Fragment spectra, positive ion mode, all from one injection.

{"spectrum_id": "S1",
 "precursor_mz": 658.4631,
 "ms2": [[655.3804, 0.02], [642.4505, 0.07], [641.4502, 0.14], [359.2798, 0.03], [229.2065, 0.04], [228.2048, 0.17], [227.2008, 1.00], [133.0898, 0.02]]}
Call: [M+NH4]+ of C32H64O12; probably CCCCCCCCCCCC(=O)OCCOCCOCCOCCOCCOCCOCCOCCOCCOCCO or a near isomer. (p = 0.72). RT = 6.3 min.
Assigned peaks: m/z 641.4502 C32H65O12+; m/z 227.2008 C14H27O2+
Possible structures for C32H64O12 [M+NH4]+ (probability): CCCCCCCCCCCC(=O)OCCOCCOCCOCCOCCOCCOCCOCCOCCOCCO: 72%; other: 28%

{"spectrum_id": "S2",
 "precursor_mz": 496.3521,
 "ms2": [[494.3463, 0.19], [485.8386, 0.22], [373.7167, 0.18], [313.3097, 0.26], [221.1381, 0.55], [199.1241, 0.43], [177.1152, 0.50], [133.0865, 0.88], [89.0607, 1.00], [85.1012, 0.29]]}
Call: By mass alone: 89.0607 C4H9O2+, 85.1012 C6H13+. Often a marker: 89.0607 (polyethylene glycol unit); isomers are possible. Formula: undetermined. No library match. RT = 7.7 min

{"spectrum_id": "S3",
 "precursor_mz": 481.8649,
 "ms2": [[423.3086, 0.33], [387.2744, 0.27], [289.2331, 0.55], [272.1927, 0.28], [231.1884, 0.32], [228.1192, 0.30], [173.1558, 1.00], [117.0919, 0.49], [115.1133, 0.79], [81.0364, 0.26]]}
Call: By mass alone: 115.1133 C7H15O+. Formula: undetermined. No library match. RT = 8.1 min

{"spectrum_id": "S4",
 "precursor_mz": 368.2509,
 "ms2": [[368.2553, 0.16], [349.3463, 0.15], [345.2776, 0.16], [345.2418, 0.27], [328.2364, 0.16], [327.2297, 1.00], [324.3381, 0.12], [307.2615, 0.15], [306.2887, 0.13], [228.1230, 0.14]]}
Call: Best ion formula, uncertain: C22H35NNaO2+. Another ion of the same compound would help confirm this. (p = 0.61). RT = 7.5 min

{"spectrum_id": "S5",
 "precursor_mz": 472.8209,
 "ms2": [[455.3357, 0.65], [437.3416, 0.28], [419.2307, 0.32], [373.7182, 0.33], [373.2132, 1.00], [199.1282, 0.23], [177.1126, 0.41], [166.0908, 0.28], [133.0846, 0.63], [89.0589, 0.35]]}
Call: By mass alone: 89.0589 C4H9O2+. Often a marker: 89.0589 (polyethylene glycol unit); isomers are possible. Formula: undetermined. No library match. RT = 6.8 min

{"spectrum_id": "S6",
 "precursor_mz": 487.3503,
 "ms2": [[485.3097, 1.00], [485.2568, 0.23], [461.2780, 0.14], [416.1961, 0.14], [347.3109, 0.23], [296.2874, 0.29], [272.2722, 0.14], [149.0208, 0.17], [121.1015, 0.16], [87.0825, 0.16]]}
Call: By mass alone: 121.1015 C9H13+. Formula: undetermined. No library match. RT = 7.0 min

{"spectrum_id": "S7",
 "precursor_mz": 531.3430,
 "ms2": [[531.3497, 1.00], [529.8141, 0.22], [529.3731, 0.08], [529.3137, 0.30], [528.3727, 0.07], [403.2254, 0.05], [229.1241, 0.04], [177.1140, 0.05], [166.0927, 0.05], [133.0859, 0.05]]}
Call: Best ion formula, uncertain: C26H52NaO9+. Another ion of the same compound would help confirm this. RT = 6.4 min

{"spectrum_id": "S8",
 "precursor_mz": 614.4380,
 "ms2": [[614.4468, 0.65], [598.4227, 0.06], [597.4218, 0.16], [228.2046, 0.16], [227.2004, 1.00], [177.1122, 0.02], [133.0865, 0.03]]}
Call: [M+NH4]+ of C30H60O11; probably CCCCCCCCCCCC(=O)OCCOCCOCCOCCOCCOCCOCCOCCOCCO or a near isomer. Class: Fatty Acyls. (p = 0.70). RT = 6.3 min.
Assigned peaks: m/z 614.4468 C30H64NO11+ precursor; m/z 597.4218 C30H61O11+; m/z 227.2004 C14H27O2+
Possible structures for C30H60O11 [M+NH4]+ (probability): CCCCCCCCCCCC(=O)OCCOCCOCCOCCOCCOCCOCCOCCOCCO: 70%; other: 30%

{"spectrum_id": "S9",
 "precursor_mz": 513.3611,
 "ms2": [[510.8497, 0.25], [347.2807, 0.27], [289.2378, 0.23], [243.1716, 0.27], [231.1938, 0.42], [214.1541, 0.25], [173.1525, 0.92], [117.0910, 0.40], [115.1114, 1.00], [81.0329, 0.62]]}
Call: Formula candidates: C32H49O5+, score 0.09. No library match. RT = 8.3 min

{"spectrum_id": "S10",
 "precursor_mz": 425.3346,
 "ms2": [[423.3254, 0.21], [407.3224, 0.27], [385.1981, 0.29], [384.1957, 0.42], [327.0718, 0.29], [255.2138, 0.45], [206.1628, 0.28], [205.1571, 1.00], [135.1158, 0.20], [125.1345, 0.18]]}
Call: Neutral losses: H2O to 407.3224. Formula: undetermined. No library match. RT = 7.3 min

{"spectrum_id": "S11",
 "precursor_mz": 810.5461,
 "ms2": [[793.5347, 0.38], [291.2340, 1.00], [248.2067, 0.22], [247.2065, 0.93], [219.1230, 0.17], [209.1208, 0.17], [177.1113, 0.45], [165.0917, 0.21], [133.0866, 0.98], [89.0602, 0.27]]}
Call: Best ion formula, uncertain: C41H80NO14+. This scan alone may not settle the call. (p = 0.67). RT = 6.4 min.
Assigned peaks: m/z 793.5347 C41H77O14+; m/z 291.2340 C19H31O2+; m/z 247.2065 C17H27O+; m/z 219.1230 C10H19O5+; m/z 177.1113 C8H17O4+; m/z 165.0917 C10H13O2+; m/z 133.0866 C6H13O3+; m/z 89.0602 C4H9O2+
Possible structures for C41H76O14 [M+NH4]+ (probability): CCCCCCCCCc1ccc(OCCOCCOCCOCCOCCOCCOCCOCCOCCOCCOCCOCCOCCO)cc1: 30%; other: 70%

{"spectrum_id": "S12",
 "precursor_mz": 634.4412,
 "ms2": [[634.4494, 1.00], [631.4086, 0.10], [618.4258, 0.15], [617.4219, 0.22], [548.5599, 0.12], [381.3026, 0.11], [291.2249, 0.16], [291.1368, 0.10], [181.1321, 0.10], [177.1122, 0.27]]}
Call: Formula: undetermined. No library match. RT = 6.6 min

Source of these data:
Species: Homo sapiens
MS platform: maXis
Preparation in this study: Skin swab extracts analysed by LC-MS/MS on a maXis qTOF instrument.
Material: skin swab extract
Dataset: skin swabs
